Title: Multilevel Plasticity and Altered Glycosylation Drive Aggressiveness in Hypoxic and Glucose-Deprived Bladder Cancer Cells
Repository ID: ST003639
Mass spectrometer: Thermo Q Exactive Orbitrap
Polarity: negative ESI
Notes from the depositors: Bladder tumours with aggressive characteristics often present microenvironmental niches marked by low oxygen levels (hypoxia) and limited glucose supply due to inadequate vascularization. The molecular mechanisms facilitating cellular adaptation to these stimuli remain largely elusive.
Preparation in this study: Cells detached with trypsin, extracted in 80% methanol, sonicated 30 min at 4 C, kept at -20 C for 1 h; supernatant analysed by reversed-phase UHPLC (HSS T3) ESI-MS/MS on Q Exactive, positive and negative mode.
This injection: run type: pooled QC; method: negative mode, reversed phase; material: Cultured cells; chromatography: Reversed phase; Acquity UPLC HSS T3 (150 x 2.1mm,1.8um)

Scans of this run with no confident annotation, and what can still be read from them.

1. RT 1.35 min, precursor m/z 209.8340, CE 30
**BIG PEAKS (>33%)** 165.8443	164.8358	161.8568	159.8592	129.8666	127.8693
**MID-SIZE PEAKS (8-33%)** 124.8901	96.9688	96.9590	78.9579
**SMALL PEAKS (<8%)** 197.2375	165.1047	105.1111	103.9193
Likely inorganic or metal-containing ion.

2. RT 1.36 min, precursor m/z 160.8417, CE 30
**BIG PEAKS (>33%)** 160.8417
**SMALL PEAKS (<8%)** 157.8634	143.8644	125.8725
Likely inorganic or metal-containing ion.

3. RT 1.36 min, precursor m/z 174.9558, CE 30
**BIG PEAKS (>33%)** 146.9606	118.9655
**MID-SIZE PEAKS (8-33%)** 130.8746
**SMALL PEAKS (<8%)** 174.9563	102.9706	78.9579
Reads as calcium adduct ion (CaC3H3O6-).
